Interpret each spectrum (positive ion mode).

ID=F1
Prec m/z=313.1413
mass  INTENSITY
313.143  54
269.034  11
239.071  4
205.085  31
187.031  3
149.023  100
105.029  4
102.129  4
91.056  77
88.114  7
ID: Likely Benzyl butyl phthalate, CCCCOC(=O)c1ccccc1C(=O)OCc1ccccc1 or a close isomer (C19H20O4, [M+H]+). This scan alone may not settle the call. tR 11.4 min.
Annotated peaks: 149.023 C8H5O3+; 205.085 C12H13O3+; 313.143 precursor
Possible structures for C19H20O4 [M+H]+ (probability): Benzyl butyl phthalate, CCCCOC(=O)c1ccccc1C(=O)OCc1ccccc1 (0.85); none of these (0.15)

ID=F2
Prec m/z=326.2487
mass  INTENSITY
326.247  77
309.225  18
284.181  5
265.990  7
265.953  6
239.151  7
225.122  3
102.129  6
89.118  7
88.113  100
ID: Best ion formula, uncertain: C22H32NO+. This scan alone may not settle the call. tR 16.2 min.
Annotated peaks: 88.113 C5H14N+; 326.247 precursor

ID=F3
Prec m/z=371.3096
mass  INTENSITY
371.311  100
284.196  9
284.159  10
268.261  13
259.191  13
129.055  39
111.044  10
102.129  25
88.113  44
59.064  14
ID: By mass alone: 102.129 C6H16N+. tR 11.8 min.

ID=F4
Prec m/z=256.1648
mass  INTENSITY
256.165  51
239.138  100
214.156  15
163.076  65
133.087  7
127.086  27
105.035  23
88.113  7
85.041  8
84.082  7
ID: Best ion formula, uncertain: C12H22N3O3+. tR 17.9 min.
Annotated peaks: 84.082 C5H10N+; 127.086 C6H11N2O+; 163.076 C10H11O2+ (C2H11N3O lost); 239.138 C12H19N2O3+ (NH3 lost); 256.165 precursor

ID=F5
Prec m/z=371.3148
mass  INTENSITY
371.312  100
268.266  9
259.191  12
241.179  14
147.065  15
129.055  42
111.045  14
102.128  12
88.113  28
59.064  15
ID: By mass alone: 111.045 C6H7O2+, 102.128 C6H16N+, 88.113 C5H14N+. tR 14.4 min.

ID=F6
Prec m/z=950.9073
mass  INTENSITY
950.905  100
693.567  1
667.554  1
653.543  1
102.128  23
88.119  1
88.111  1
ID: Best ion formula, uncertain: C60H120NO6+. tR 10.9 min.

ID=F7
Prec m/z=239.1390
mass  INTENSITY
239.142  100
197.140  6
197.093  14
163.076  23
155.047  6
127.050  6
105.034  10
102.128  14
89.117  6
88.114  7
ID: Formula candidates: C12H19N2O3+ (score 0.13, explains 62%). Precursor loses C3H6 to 197.093. By mass alone: 102.128 C6H16N+. tR 17.7 min.

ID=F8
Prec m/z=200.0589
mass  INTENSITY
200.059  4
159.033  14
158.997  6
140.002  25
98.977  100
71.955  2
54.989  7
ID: Probably not a sample metabolite as such: calcium adduct ion, CaC7H14NO3+. tR 18.0 min.

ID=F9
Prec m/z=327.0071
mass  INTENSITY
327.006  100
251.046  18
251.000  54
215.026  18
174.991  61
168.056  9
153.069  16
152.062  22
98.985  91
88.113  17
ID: Ion C9H19Cl3O4P+, likely [M+H]+ of C9H18Cl3O4P; structure open. tR 18.0 min.

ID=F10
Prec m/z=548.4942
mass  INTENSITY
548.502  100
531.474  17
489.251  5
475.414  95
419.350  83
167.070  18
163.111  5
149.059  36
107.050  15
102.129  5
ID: By mass alone: 107.050 C7H7O+, 102.129 C6H16N+. tR 15.5 min.

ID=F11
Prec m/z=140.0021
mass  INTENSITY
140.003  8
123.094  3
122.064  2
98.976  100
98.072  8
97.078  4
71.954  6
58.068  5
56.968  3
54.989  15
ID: Reads as inorganic or metal-containing ion. tR 18.1 min.

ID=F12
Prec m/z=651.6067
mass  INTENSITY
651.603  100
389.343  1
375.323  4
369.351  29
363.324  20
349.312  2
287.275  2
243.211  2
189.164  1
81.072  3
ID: Tentatively the lipid CE 18:1 (C45H78O2, [M+H]+). tR 10.9 min.
Annotated peaks: 243.211 C18H27+; 287.275 C21H35+; 349.312 C23H41O2+; 363.324 C24H43O2+; 369.351 C27H45+; 375.323 C25H43O2+; 389.343 C26H45O2+; 651.603 precursor

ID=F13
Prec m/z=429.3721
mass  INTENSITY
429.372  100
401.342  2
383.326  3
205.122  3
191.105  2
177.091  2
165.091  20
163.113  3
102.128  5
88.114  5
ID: Ion formula C29H49O2+; adduct and structure open. Likely class: Prenol lipids. This scan alone may not settle the call. tR 12.1 min.
Annotated peaks: 163.113 C11H15O+; 165.091 C10H13O2+; 177.091 C11H13O2+; 205.122 C13H17O2+; 401.342 C27H45O2+ (C2H4 lost); 429.372 precursor
Possible structures for C29H48O2 [M+H]+ (probability): Cc1c(C)c2c(c(C)c1O)C=CC(C)(CCCC(C)CCCC(C)CCCC(C)C)O2 (0.24); C=C(C)C(CCC(C)CCCC(C)C)CCC1(C)CCc2c(C)c(O)c(C)c(C)c2O1 (0.04); none of these (0.72)

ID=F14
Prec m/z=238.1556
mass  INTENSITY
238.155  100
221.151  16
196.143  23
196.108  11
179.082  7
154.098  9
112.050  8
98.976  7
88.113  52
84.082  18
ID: By mass alone: 84.082 C5H10N+. Commonly read as 84.082 (lysine or pipecolate immonium), though other structures fit. tR 18.4 min.

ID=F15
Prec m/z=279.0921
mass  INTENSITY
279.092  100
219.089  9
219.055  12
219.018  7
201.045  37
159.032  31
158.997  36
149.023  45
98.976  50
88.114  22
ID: Ion formula C18H16OP+; adduct and structure open. Some main peaks are unassigned, so the spectrum may be mixed. tR 18.0 min.

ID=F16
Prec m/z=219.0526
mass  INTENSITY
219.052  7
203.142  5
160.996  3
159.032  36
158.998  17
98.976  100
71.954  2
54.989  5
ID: Reads as metal adduct ion. tR 17.8 min.

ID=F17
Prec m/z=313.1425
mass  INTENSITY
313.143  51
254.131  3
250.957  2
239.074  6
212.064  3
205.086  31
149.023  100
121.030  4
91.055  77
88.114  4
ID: Likely Benzyl butyl phthalate, CCCCOC(=O)c1ccccc1C(=O)OCc1ccccc1 or a close isomer (C19H20O4, [M+H]+). Likely class: Benzene and substituted derivatives. tR 18.0 min.
Annotated peaks: 149.023 C8H5O3+; 205.086 C12H13O3+; 313.143 precursor
Possible structures for C19H20O4 [M+H]+ (probability): Benzyl butyl phthalate, CCCCOC(=O)c1ccccc1C(=O)OCc1ccccc1 (0.44); none of these (0.56)

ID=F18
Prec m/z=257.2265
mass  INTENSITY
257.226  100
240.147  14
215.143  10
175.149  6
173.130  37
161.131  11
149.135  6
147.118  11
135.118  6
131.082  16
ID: Best ion formula, uncertain: C19H29+. This scan alone may not settle the call. tR 10.9 min.

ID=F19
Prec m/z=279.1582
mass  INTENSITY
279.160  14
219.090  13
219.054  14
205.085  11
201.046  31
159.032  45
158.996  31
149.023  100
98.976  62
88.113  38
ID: Probably not a sample metabolite as such: calcium adduct ion, CaC10H27N2O4+. tR 11.3 min.

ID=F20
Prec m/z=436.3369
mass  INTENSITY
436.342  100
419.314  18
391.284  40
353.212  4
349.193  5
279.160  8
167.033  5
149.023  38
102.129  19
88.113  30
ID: Ion formula C26H46NO4+; adduct and structure open. Likely class: Benzene and substituted derivatives. This scan alone may not settle the call. tR 13.0 min.
Annotated peaks: 149.023 C8H5O3+; 279.160 C16H23O4+; 391.284 C24H39O4+ (C2H7N lost); 419.314 C26H43O4+ (NH3 lost); 436.342 precursor

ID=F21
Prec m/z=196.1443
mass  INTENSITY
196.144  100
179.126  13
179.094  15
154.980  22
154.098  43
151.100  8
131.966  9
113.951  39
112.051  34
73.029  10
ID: Precursor loses C3H6 to 154.098. tR 18.0 min.

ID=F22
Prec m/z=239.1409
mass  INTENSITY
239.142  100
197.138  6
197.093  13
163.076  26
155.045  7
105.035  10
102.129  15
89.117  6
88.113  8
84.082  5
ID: By mass alone: 102.129 C6H16N+. tR 12.2 min.

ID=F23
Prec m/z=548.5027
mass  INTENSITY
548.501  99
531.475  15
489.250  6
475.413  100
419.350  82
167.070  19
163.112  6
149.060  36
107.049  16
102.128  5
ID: Likely Irganox 1076, CCCCCCCCCCCCCCCCCCOC(=O)CCc1cc(C(C)(C)C)c(O)c(C(C)(C)C)c1 or a close isomer (C35H62O3, [M+NH4]+). Likely class: Fatty Acyls. tR 15.7 min.
Annotated peaks: 107.049 C7H7O+; 149.060 C9H9O2+; 163.112 C11H15O+; 167.070 C9H11O3+; 419.350 C27H47O3+; 475.413 C31H55O3+ (C4H11N lost); 531.475 C35H63O3+ (NH3 lost); 548.501 precursor
Possible structures for C35H62O3 [M+NH4]+ (probability): Irganox 1076, CCCCCCCCCCCCCCCCCCOC(=O)CCc1cc(C(C)(C)C)c(O)c(C(C)(C)C)c1 (0.45); octadecyl 3-(2,3-ditert-butyl-4-hydroxyphenyl)propanoate, CCCCCCCCCCCCCCCCCCOC(=O)CCc1ccc(O)c(C(C)(C)C)c1C(C)(C)C (0.03); none of these (0.52)

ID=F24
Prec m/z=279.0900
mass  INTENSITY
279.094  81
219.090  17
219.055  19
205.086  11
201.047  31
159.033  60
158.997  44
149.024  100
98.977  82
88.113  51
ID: Reads as metal adduct ion. tR 16.4 min.

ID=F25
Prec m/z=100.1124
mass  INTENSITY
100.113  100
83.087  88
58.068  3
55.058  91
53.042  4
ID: Ion formula C6H14N+; adduct and structure open. tR 18.1 min.

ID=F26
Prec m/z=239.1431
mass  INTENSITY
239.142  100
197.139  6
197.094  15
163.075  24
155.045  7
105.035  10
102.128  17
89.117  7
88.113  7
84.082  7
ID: By mass alone: 102.128 C6H16N+, 88.113 C5H14N+. tR 12.8 min.

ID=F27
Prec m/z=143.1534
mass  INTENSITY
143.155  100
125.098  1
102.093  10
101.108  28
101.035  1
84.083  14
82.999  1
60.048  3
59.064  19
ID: Ion C8H19N2+, likely [M+H]+ of C8H18N2; structure open. tR 18.0 min.

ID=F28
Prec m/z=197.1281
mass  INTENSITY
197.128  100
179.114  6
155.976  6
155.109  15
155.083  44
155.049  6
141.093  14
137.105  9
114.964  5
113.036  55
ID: Best ion formula, uncertain: C10H17N2O2+. This scan alone may not settle the call. tR 17.9 min.

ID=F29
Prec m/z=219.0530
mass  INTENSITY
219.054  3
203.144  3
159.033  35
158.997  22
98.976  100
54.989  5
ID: Reads as metal adduct ion. tR 18.3 min.

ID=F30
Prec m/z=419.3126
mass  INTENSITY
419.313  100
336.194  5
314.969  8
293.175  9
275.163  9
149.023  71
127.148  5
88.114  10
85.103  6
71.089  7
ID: [M+H]+ of C26H42O4; a weak lead is Diisononyl phthalate, CC(C)CCCCCCOC(=O)c1ccccc1C(=O)OCCCCCCC(C)C or something close to it. Likely class: Benzene and substituted derivatives. This scan alone may not settle the call. tR 14.9 min.
Annotated peaks: 127.148 C9H19+; 149.023 C8H5O3+; 275.163 C17H23O3+; 293.175 C17H25O4+; 419.313 precursor
Possible structures for C26H42O4 [M+H]+ (probability): Diisononyl phthalate, CC(C)CCCCCCOC(=O)c1ccccc1C(=O)OCCCCCCC(C)C (0.51); Bis(3,5,5-trimethylhexyl) phthalate, CC(CCOC(=O)c1ccccc1C(=O)OCCC(C)CC(C)(C)C)CC(C)(C)C (0.07); Dinonyl phthalate, CCCCCCCCCOC(=O)c1ccccc1C(=O)OCCCCCCCCC (0.03); bis(4,6-dimethylheptyl) benzene-1,2-dicarboxylate, CC(C)CC(C)CCCOC(=O)c1ccccc1C(=O)OCCCC(C)CC(C)C (0.03); none of these (0.36)

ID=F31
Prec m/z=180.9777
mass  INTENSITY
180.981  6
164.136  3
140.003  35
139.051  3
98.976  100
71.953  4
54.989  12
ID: Reads as inorganic or metal-containing ion. tR 18.4 min.

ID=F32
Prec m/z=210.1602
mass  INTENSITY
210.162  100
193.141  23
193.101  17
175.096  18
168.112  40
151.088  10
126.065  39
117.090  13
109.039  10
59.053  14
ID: Best ion formula, uncertain: C11H20N3O+. This scan alone may not settle the call. tR 18.3 min.

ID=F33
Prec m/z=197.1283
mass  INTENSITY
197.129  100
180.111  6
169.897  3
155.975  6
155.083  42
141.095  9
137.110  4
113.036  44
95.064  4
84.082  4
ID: Ion C10H17N2O2+, likely [M+H]+ of C10H16N2O2; structure open. This scan alone may not settle the call. tR 18.3 min.
Annotated peaks: 84.082 C5H10N+; 113.036 C4H5N2O2+ (C6H12 lost); 155.083 C7H11N2O2+ (C3H6 lost); 197.129 precursor

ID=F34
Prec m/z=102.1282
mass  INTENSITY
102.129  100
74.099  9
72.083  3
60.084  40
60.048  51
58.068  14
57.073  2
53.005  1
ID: Best ion formula, uncertain: C6H16N+. Some main peaks are unassigned, so the spectrum may be mixed. tR 11.3 min.

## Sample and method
Organism: Homo sapiens
Study design: Plasma untargeted metabolomics and lipidomics of scleroderma patients at low or high risk of pulmonary arterial hypertension (PAH) compared with healthy controls. High-risk patients underwent catheterization and were classed as normal, borderline or PAH. Blood was drawn at rest and at peak exercise.
Method: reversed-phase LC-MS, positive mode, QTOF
Treatment: rest
Material: plasma
Clinical group: scleroderma with PAH
Title: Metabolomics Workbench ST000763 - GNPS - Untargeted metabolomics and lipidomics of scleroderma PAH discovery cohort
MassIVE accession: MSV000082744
